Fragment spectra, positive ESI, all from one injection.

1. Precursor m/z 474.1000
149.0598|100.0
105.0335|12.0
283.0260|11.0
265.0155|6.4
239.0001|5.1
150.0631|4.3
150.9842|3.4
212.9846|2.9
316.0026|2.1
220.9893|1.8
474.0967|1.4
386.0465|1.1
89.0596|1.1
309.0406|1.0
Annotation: Tentative formulas, best first: C26H20NO6S+ (score 0.28, explains 94%); C18H24N3O8S2+ (score 0.17, explains 100%). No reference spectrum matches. It comes off at 3.4 min.

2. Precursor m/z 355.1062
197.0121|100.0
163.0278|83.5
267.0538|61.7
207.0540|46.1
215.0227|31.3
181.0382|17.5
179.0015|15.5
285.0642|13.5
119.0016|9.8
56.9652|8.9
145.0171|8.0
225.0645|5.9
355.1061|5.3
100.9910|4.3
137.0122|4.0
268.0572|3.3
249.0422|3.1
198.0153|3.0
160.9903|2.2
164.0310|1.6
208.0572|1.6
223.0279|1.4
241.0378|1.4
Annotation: Likely metal adduct ion. Estimated probability 0.88. It comes off at 3.4 min.

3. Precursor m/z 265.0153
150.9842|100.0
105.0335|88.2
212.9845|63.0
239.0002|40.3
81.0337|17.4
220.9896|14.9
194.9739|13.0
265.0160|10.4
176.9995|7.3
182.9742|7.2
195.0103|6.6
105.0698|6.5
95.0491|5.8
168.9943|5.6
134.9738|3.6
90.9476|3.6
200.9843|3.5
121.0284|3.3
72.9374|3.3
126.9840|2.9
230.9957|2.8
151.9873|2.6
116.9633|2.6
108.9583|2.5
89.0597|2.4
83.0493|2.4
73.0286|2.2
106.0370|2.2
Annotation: Reads as iron adduct ion (FeC11H13O4+). Estimated probability 0.84. It comes off at 3.4 min.

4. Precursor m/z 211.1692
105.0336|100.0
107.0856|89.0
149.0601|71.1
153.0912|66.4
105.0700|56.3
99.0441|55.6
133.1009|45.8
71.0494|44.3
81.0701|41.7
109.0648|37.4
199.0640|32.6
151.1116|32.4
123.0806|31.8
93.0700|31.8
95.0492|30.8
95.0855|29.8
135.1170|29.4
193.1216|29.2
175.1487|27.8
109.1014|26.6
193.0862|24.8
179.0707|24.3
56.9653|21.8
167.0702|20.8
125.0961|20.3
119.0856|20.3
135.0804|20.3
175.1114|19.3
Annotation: Likely formula C13H22O2 ([M+H]+, ion C13H23O2+). Estimated probability 0.88. It comes off at 3.5 min.
Fragment ions: 175.1487 C13H19+ loss of 2 H2O; 153.0912 C9H13O2+ loss of C4H10; 151.1116 C10H15O+ loss of C3H8O; 135.1170 C10H15+ loss of C3H8O2; 133.1009 C10H13+ loss of C3H10O2; 125.0961 C8H13O+ loss of C5H10O; 123.0806 C8H11O+ loss of C5H12O; 109.1014 C8H13+; 109.0648 C7H9O+; 107.0856 C8H11+; 105.0700 C8H9+; 99.0441 C5H7O2+; 95.0855 C7H11+; 95.0492 C6H7O+; 93.0700 C7H9+; 81.0701 C6H9+; 71.0494 C4H7O+

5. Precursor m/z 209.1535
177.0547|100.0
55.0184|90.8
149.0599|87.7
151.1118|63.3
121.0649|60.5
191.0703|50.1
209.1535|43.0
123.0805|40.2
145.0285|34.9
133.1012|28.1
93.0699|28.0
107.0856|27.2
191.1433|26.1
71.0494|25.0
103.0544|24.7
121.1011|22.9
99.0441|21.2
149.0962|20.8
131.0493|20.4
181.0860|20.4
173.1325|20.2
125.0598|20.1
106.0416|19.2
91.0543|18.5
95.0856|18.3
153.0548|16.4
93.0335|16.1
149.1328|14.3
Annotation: Composition C13H21O2+; not identified further. Estimated probability 1.00. It comes off at 3.5 min.
Fragment ions: 209.1535 C13H21O2+ (precursor); 191.1433 C13H19O+ loss of H2O; 173.1325 C13H17+ loss of 2 H2O; 151.1118 C10H15O+ loss of C3H6O; 149.1328 C11H17+ loss of C2H4O2; 149.0962 C10H13O+ loss of C3H8O; 133.1012 C10H13+ loss of C3H8O2; 125.0598 C7H9O2+ loss of C6H12; 123.0805 C8H11O+ loss of C5H10O; 121.1011 C9H13+ loss of C4H8O2; 121.0649 C8H9O+ loss of C5H12O; 107.0856 C8H11+; 106.0416 C7H6O+•; 103.0544 C8H7+; 99.0441 C5H7O2+; 95.0856 C7H11+; 93.0699 C7H9+; 93.0335 C6H5O+; 91.0543 C7H7+; 71.0494 C4H7O+; 55.0184 C3H3O+

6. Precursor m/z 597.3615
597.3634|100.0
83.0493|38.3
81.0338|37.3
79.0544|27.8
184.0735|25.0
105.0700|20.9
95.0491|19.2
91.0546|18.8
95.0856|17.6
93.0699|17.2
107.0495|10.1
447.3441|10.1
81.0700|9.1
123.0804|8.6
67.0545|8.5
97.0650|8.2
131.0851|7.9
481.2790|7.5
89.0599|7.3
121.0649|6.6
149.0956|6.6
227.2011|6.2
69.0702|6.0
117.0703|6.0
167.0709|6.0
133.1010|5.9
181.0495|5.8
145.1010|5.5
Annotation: Tentative formulas, best first: C32H53O10+ (score 0.58, explains 96%). If C32H53O10+: main product ions: 481.2790 C26H41O8+, 227.2011 C14H27O2+, 181.0495 C9H9O4+, 167.0709 C9H11O3+, 149.0956 C10H13O+, 145.1010 C11H13+, 133.1010 C10H13+, 131.0851 C10H11+, 123.0804 C8H11O+, 121.0649 C8H9O+, 117.0703 C9H9+, 107.0495 C7H7O+, 105.0700 C8H9+, 97.0650 C6H9O+, 95.0856 C7H11+, 95.0491 C6H7O+, 93.0699 C7H9+, 91.0546 C7H7+, 89.0599 C4H9O2+, 83.0493 C5H7O+, 81.0700 C6H9+, 81.0338 C5H5O+, 79.0544 C6H7+, 69.0702 C5H9+, 67.0545 C5H7+. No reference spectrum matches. It comes off at 3.5 min.

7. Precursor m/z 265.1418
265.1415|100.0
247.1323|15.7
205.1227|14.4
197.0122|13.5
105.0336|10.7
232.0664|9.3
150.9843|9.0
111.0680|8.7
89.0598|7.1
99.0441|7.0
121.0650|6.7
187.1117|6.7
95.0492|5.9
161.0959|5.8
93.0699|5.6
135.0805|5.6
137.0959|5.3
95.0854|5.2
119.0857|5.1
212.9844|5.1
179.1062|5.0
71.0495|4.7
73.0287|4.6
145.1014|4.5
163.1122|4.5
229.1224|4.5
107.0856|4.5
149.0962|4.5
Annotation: Neutral losses: H2O to 247.1323. By mass alone: 149.0962 C10H13O+, 145.1014 C11H13+, 135.0805 C9H11O+, 121.0650 C8H9O+, 119.0857 C9H11+, 107.0856 C8H11+, 95.0854 C7H11+, 93.0699 C7H9+, 89.0598 C4H9O2+, 73.0287 C3H5O2+, 71.0495 C4H7O+. Often a marker: 89.0598 (polyethylene glycol unit); isomers are possible. Formula: undetermined. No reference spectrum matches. It comes off at 3.6 min.

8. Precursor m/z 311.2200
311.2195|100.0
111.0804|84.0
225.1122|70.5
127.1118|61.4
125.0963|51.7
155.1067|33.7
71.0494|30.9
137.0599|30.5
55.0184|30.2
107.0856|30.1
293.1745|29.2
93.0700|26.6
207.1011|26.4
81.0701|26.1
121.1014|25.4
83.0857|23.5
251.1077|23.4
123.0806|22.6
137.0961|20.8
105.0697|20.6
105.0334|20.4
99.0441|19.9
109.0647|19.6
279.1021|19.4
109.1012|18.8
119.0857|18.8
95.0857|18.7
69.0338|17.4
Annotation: By mass alone: 127.1118 C8H15O+, 125.0963 C8H13O+, 123.0806 C8H11O+, 121.1014 C9H13+, 119.0857 C9H11+, 109.1012 C8H13+, 107.0856 C8H11+, 105.0697 C8H9+, 95.0857 C7H11+, 93.0700 C7H9+, 83.0857 C6H11+, 81.0701 C6H9+, 71.0494 C4H7O+, 69.0338 C4H5O+, 55.0184 C3H3O+. Tentative formulas, best first: C18H31O4+ (score 0.25, explains 87%). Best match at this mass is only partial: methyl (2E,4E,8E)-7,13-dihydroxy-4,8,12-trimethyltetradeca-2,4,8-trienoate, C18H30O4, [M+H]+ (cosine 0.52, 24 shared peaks). It comes off at 3.6 min.

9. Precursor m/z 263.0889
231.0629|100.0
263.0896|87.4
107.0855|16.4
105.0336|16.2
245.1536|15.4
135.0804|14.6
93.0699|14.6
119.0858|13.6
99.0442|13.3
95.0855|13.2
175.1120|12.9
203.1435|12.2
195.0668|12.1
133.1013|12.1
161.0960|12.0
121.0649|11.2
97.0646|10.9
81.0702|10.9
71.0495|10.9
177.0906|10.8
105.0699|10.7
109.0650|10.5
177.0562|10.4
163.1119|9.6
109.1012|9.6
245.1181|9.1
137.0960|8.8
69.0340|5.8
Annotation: Best ion formula, uncertain: C12H16NaO5+. Estimated probability 0.90. It comes off at 3.6 min.
Fragment ions: 263.0896 C12H16NaO5+ (precursor); 231.0629 C11H12NaO4+ loss of CH4O; 177.0906 C11H13O2+ loss of CH3NaO3; 161.0960 C11H13O+; 137.0960 C9H13O+; 135.0804 C9H11O+; 133.1013 C10H13+; 121.0649 C8H9O+; 119.0858 C9H11+; 109.1012 C8H13+; 109.0650 C7H9O+; 107.0855 C8H11+; 105.0699 C8H9+; 105.0336 C7H5O+; 99.0442 C5H7O2+; 97.0646 C6H9O+; 95.0855 C7H11+; 93.0699 C7H9+; 81.0702 C6H9+; 71.0495 C4H7O+; 69.0340 C4H5O+

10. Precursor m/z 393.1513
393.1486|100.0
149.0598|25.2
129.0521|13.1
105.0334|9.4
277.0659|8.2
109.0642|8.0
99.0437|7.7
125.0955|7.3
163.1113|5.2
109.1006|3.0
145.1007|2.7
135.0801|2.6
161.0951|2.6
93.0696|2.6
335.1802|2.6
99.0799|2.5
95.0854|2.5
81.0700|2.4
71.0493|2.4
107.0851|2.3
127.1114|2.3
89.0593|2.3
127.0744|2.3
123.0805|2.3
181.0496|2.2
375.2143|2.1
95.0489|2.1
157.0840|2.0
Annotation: By mass alone: 145.1007 C11H13+, 109.1006 C8H13+, 107.0851 C8H11+, 95.0854 C7H11+, 93.0696 C7H9+, 89.0593 C4H9O2+, 81.0700 C6H9+, 71.0493 C4H7O+. Formula: undetermined. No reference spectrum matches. It comes off at 3.6 min.

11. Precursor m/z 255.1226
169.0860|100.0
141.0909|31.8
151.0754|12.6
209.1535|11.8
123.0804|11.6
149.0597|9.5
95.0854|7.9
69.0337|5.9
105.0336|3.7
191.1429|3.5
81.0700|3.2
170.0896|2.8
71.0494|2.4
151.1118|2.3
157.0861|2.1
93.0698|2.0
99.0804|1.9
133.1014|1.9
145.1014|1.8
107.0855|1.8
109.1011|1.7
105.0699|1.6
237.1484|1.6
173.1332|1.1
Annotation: Likely formula C13H18O5 ([M+H]+, ion C13H19O5+). Estimated probability 0.86. It comes off at 3.6 min.
Fragment ions: 169.0860 C9H13O3+ loss of C4H6O2; 151.0754 C9H11O2+; 149.0597 C9H9O2+; 141.0909 C8H13O2+; 123.0804 C8H11O+; 95.0854 C7H11+; 69.0337 C4H5O+

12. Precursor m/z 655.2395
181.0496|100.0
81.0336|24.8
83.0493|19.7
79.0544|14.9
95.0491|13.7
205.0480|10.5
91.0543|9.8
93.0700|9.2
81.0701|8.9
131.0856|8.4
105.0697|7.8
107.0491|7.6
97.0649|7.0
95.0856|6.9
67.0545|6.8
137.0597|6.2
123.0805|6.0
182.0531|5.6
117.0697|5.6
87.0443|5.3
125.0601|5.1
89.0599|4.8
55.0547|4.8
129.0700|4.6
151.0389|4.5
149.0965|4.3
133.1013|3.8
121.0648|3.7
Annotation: By mass alone: 131.0856 C10H11+, 125.0601 C7H9O2+, 117.0697 C9H9+, 105.0697 C8H9+, 97.0649 C6H9O+, 95.0856 C7H11+, 93.0700 C7H9+, 91.0543 C7H7+, 87.0443 C4H7O2+, 83.0493 C5H7O+, 81.0701 C6H9+, 81.0336 C5H5O+, 79.0544 C6H7+, 67.0545 C5H7+. Formula: undetermined. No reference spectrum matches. It comes off at 3.7 min.

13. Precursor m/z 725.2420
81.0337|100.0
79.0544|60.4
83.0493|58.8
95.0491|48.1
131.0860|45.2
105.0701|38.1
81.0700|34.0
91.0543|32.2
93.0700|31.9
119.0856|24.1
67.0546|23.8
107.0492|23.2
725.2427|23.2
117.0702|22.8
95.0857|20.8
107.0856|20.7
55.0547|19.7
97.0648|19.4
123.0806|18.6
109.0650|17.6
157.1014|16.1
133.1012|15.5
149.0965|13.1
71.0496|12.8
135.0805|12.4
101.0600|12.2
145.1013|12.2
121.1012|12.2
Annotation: By mass alone: 157.1014 C12H13+, 149.0965 C10H13O+, 145.1013 C11H13+, 133.1012 C10H13+, 131.0860 C10H11+, 123.0806 C8H11O+, 121.1012 C9H13+, 119.0856 C9H11+, 117.0702 C9H9+, 109.0650 C7H9O+, 107.0856 C8H11+, 105.0701 C8H9+, 101.0600 C5H9O2+, 95.0857 C7H11+, 93.0700 C7H9+, 91.0543 C7H7+, 83.0493 C5H7O+, 81.0700 C6H9+, 81.0337 C5H5O+, 79.0544 C6H7+, 71.0496 C4H7O+, 67.0546 C5H7+, 55.0547 C4H7+. Often a marker: 91.0543 (benzyl or tropylium); isomers are possible. Tentative formulas, best first: C37H41O15+ (score 0.47, explains 100%). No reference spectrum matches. It comes off at 3.7 min.

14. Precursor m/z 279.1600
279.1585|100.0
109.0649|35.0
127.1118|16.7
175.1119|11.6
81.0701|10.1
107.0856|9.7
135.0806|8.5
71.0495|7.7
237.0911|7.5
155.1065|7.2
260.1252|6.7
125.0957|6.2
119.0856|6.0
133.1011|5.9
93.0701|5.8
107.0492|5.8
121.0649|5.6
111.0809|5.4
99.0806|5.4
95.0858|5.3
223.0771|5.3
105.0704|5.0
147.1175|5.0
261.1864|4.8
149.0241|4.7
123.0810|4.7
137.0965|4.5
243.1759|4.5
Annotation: Neutral losses: C5H8O4 to 147.1175. By mass alone: 147.1175 C11H15+, 137.0965 C9H13O+, 135.0806 C9H11O+, 133.1011 C10H13+, 123.0810 C8H11O+, 121.0649 C8H9O+, 119.0856 C9H11+, 111.0809 C7H11O+, 109.0649 C7H9O+, 107.0856 C8H11+, 107.0492 C7H7O+, 105.0704 C8H9+, 99.0806 C6H11O+, 95.0858 C7H11+, 93.0701 C7H9+, 81.0701 C6H9+, 71.0495 C4H7O+. Tentative formulas, best first: C16H23O4+ (score 0.21, explains 87%). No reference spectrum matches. It comes off at 3.7 min.

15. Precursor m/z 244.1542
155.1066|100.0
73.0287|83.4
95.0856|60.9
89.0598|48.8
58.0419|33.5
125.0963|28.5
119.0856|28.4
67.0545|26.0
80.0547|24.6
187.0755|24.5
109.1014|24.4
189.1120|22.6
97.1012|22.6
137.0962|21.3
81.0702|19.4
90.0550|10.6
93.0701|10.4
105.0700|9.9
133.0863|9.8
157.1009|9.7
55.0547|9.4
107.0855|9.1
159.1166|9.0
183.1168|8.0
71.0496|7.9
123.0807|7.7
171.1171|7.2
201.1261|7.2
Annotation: Likely formula C12H18O4 ([M+NH4]+, ion C12H22NO4+). Estimated probability 0.90. It comes off at 3.7 min.
Fragment ions: 189.1120 C9H17O4+ loss of C3H5N; 155.1066 C9H15O2+ loss of C3H7NO2; 137.0962 C9H13O+; 133.0863 C6H13O3+; 125.0963 C8H13O+; 123.0807 C8H11O+; 119.0856 C9H11+; 109.1014 C8H13+; 107.0855 C8H11+; 105.0700 C8H9+; 97.1012 C7H13+; 95.0856 C7H11+; 93.0701 C7H9+; 89.0598 C4H9O2+; 81.0702 C6H9+; 73.0287 C3H5O2+; 71.0496 C4H7O+; 67.0545 C5H7+; 55.0547 C4H7+

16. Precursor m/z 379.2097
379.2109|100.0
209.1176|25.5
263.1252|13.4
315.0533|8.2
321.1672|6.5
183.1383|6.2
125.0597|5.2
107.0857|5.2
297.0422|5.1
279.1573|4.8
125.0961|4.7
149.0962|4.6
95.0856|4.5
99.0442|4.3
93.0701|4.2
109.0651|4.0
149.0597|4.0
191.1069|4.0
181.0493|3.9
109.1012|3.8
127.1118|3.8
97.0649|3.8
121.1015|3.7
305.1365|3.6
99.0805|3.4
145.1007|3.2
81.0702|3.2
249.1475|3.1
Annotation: By mass alone: 149.0962 C10H13O+, 145.1007 C11H13+, 121.1015 C9H13+, 109.1012 C8H13+, 109.0651 C7H9O+, 107.0857 C8H11+, 99.0805 C6H11O+, 99.0442 C5H7O2+, 97.0649 C6H9O+, 95.0856 C7H11+, 93.0701 C7H9+, 81.0702 C6H9+. Formula: undetermined. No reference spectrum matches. It comes off at 3.7 min.

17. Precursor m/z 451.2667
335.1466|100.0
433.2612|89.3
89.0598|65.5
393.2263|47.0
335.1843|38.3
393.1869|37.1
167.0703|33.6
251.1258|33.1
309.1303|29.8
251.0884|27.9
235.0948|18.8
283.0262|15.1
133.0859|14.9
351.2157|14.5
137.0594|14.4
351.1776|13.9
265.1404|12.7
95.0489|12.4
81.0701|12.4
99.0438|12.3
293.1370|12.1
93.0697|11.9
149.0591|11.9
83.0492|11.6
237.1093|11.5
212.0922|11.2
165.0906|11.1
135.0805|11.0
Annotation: By mass alone: 93.0697 C7H9+, 89.0598 C4H9O2+, 81.0701 C6H9+. Often a marker: 89.0598 (polyethylene glycol unit); isomers are possible. Formula: undetermined. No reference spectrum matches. It comes off at 3.7 min.

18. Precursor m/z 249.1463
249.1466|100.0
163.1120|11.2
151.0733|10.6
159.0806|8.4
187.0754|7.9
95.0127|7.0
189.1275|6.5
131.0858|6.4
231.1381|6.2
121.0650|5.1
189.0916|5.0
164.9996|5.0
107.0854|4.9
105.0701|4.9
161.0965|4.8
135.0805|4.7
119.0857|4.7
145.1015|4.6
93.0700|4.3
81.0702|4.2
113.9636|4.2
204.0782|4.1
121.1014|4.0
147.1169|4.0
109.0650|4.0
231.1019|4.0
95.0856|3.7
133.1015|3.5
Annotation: By mass alone: 121.1014 C9H13+, 109.0650 C7H9O+, 107.0854 C8H11+, 95.0856 C7H11+, 93.0700 C7H9+, 81.0702 C6H9+. Formula: undetermined. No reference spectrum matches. It comes off at 3.7 min.

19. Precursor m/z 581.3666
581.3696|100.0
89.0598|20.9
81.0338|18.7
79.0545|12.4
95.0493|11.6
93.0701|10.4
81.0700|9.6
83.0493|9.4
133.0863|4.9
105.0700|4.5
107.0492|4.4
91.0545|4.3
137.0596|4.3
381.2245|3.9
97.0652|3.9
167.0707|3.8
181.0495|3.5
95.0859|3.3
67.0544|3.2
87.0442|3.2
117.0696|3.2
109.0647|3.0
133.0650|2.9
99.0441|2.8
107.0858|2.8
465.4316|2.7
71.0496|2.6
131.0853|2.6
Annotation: Tentative formulas, best first: C32H53O9+ (score 0.67, explains 96%). If C32H53O9+: fragments: 181.0495 C9H9O4+, 167.0707 C9H11O3+, 137.0596 C8H9O2+, 133.0650 C9H9O+, 131.0853 C10H11+, 117.0696 C9H9+, 109.0647 C7H9O+, 107.0858 C8H11+, 107.0492 C7H7O+, 105.0700 C8H9+, 99.0441 C5H7O2+, 97.0652 C6H9O+, 95.0859 C7H11+, 95.0493 C6H7O+, 93.0701 C7H9+, 91.0545 C7H7+, 87.0442 C4H7O2+, 83.0493 C5H7O+, 81.0700 C6H9+, 81.0338 C5H5O+, 79.0545 C6H7+, 71.0496 C4H7O+, 67.0544 C5H7+. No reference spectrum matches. It comes off at 3.7 min.

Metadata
Instrument: Q Exactive
Study design: Study assesses how swabs used for collecting fecal samples affect LC-MS metabolomics. Swab types S1, S2 and S3 were extracted with water, ethanol or methanol at different concentrations, alongside swab-free blanks and fecal dilution series.
This injection: run type: blank; method: C18 RP-UHPLC Q Exactive positive
Study: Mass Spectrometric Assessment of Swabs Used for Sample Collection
